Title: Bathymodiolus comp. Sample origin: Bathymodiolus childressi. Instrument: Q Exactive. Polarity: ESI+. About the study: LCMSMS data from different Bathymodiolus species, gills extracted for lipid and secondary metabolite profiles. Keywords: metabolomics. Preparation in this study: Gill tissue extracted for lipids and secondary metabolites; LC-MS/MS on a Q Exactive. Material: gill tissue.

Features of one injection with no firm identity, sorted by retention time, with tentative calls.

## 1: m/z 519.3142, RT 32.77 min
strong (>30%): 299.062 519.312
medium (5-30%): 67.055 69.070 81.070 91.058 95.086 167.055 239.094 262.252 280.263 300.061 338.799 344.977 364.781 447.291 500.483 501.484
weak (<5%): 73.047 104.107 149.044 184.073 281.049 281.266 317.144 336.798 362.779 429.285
Likely siloxane background ion. This scan alone may not settle the call.

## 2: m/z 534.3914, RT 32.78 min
strong (>30%): 104.107 [C5H14NO+]
medium (5-30%): 86.097 [C5H12N+] 184.073 [C5H15NO4P+] 333.248
weak (<5%): 125.000 336.801 340.798 362.783 364.782 366.778 454.259 455.253
Probably LPC O-20:2, C28H56NO6P, as [M+H]+. This scan alone may not settle the call.

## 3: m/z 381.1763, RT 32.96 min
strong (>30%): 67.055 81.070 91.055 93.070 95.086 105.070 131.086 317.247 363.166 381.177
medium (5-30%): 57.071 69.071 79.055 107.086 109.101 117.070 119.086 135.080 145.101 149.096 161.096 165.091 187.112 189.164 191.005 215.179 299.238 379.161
Mass differences fit H2O to 363.166, C12H20O10 to 57.071. Tentative formulas, best first: C16H29O10+ (score 0.64, explains 85%). If right, neutral C16H28O10, [M+H]+. Assuming C16H29O10+: peaks explained: 363.166 C16H27O9+, 191.005 C2H7O10+, 189.164 C14H21+, 187.112 C13H15O+, 165.091 C10H13O2+, 161.096 C11H13O+, 149.096 C10H13O+, 145.101 C11H13+, 135.080 C9H11O+, 131.086 C10H11+, 119.086 C9H11+, 117.070 C9H9+, 109.101 C8H13+, 107.086 C8H11+, 105.070 C8H9+, 95.086 C7H11+, 93.070 C7H9+, 91.055 C7H7+, 81.070 C6H9+, 79.055 C6H7+, 69.071 C5H9+, 67.055 C5H7+, 57.071 C4H9+. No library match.

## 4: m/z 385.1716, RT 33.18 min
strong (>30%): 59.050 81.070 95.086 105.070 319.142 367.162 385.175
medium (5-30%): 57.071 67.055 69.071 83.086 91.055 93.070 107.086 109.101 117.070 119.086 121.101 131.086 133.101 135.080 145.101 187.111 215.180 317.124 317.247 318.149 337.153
Mass differences fit H2O to 367.162. Fragments with one fitting formula: 145.101 C11H13+, 135.080 C9H11O+, 133.101 C10H13+, 131.086 C10H11+, 121.101 C9H13+, 119.086 C9H11+, 117.070 C9H9+, 109.101 C8H13+, 107.086 C8H11+, 105.070 C8H9+, 95.086 C7H11+, 93.070 C7H9+, 91.055 C7H7+, 83.086 C6H11+, 81.070 C6H9+, 69.071 C5H9+, 67.055 C5H7+. No confident formula. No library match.

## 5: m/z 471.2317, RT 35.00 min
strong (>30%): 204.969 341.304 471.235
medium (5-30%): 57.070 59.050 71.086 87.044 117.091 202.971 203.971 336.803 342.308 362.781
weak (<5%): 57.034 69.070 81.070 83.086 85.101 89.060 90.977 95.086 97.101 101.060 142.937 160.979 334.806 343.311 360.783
Fragments with one fitting formula: 117.091 C6H13O2+, 101.060 C5H9O2+, 97.101 C7H13+, 95.086 C7H11+, 89.060 C4H9O2+, 87.044 C4H7O2+, 85.101 C6H13+, 83.086 C6H11+, 81.070 C6H9+, 71.086 C5H11+, 69.070 C5H9+, 57.070 C4H9+, 57.034 C3H5O+. No confident formula. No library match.

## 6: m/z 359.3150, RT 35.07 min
strong (>30%): 57.071 [C4H9+] 71.086 [C5H11+] 81.070 [C6H9+] 85.102 [C6H13+] 95.086 [C7H11+] 297.298 313.198
medium (5-30%): 57.034 [C3H5O+] 59.050 [C3H7O+] 67.055 [C5H7+] 69.071 [C5H9+] 83.086 [C6H11+] 93.037 97.102 [C7H13+] 109.102 [C8H13+] 111.117 [C8H15+] 123.117 [C9H15+] 137.133 [C10H17+] 190.990 258.877 273.888 280.228 296.295 298.237 298.303 302.867 331.216 341.306 [C21H41O3+ loss of H2O]
The ion is C21H43O4+. Likely class: Glycerolipids.

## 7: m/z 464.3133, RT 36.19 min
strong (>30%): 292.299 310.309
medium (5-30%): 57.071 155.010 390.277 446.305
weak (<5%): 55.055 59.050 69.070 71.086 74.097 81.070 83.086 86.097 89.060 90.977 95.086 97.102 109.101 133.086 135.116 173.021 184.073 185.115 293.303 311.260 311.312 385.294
The ion is C23H47NO6P+.

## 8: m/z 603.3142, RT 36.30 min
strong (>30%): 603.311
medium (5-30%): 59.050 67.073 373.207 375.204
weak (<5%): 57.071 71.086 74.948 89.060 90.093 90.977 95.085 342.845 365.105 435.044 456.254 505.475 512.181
Fragments with one fitting formula: 95.085 C7H11+, 89.060 C4H9O2+, 71.086 C5H11+, 59.050 C3H7O+, 57.071 C4H9+. No confident formula. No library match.

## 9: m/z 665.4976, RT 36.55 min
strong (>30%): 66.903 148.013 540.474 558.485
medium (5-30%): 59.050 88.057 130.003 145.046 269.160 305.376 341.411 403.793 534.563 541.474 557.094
Best ion formula, uncertain: C36H71N2NaO5P+. This ion alone may not settle the call.

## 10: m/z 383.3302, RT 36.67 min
strong (>30%): 57.071 [C4H9+] 59.050 [C3H7O+] 211.148 [C16H19+] 213.164 [C16H21+] 317.145 342.796 365.320 383.329 [C27H43O+ precursor]
medium (5-30%): 69.070 [C5H9+] 71.086 [C5H11+] 81.070 [C6H9+] 83.086 [C6H11+] 95.086 [C7H11+] 97.101 [C7H13+] 109.102 [C8H13+] 117.091 141.034 157.101 [C12H13+] 159.117 [C12H15+] 185.132 [C14H17+] 197.132 [C15H17+] 199.148 225.164 [C17H21+] 239.179 [C18H23+] 253.195 274.871 315.128 349.171
The ion is C27H43O+.
Chance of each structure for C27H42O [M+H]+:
  CC(C)CCCC(C)C1CC=C2C3=C(CCC21C)C1(C)CCC(O)CC1=CC3, p=16%
  other, p=84%

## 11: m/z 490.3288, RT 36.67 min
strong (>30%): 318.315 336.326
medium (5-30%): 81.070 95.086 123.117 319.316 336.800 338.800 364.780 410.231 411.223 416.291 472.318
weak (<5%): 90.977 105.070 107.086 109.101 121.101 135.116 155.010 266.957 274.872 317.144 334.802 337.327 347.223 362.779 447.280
The ion is C25H49NO6P+.

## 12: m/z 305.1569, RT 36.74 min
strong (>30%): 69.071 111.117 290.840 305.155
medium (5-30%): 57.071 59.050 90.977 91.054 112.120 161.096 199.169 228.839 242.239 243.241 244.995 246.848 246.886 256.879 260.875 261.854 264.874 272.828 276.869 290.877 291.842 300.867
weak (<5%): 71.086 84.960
Fragments with one fitting formula: 111.117 C8H15+, 91.054 C7H7+, 71.086 C5H11+, 69.071 C5H9+. No confident formula. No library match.

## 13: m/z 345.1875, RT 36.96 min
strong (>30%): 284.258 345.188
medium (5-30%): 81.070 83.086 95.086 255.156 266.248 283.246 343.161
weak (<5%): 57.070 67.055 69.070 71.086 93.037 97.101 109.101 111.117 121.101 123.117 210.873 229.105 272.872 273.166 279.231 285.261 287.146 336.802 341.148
Fragments with one fitting formula: 109.101 C8H13+, 97.101 C7H13+, 95.086 C7H11+, 83.086 C6H11+, 81.070 C6H9+, 69.070 C5H9+. No confident formula. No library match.

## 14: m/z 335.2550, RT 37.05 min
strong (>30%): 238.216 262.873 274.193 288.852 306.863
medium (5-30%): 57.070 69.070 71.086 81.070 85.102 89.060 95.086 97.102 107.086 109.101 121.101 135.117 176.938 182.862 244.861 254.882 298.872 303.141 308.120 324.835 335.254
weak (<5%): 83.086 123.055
Fragments with one fitting formula: 121.101 C9H13+, 109.101 C8H13+, 107.086 C8H11+, 97.102 C7H13+, 95.086 C7H11+, 89.060 C4H9O2+, 85.102 C6H13+, 81.070 C6H9+, 71.086 C5H11+, 69.070 C5H9+, 57.070 C4H9+. No confident formula. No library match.

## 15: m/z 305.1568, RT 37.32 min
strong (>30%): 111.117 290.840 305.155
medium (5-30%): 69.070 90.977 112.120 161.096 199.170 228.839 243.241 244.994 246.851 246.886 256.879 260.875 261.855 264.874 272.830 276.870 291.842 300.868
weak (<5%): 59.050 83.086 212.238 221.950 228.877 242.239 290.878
Fragments with one fitting formula: 111.117 C8H15+, 83.086 C6H11+, 69.070 C5H9+, 59.050 C3H7O+. No confident formula. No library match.

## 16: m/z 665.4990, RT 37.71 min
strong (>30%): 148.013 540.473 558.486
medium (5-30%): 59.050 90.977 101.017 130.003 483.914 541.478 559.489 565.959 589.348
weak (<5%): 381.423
The ion is C36H71N2NaO5P+. This ion alone may not settle the call.

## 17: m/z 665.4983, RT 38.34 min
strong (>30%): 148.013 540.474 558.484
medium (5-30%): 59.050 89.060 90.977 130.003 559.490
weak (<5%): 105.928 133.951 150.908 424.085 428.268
The ion is C36H71N2NaO5P+. This ion alone may not settle the call.

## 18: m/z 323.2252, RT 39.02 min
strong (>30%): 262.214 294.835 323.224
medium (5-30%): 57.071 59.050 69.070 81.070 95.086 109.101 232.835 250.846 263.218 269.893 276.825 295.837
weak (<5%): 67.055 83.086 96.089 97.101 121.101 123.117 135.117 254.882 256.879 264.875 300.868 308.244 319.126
Fragments with one fitting formula: 109.101 C8H13+, 97.101 C7H13+, 95.086 C7H11+, 83.086 C6H11+, 81.070 C6H9+, 69.070 C5H9+, 59.050 C3H7O+. No confident formula. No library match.

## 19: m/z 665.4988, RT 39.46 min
strong (>30%): 148.013 [C2H8NNaO3P+] 347.175 540.474 558.484
medium (5-30%): 59.050 [C3H7O+] 90.977 130.003 345.173 348.172 420.957 541.481 559.488
weak (<5%): 81.071 [C6H9+] 118.938 151.927
C36H71N2NaO5P+; most likely C36H71N2O5P as [M+Na]+. No structure assigned. This ion alone may not settle the call.
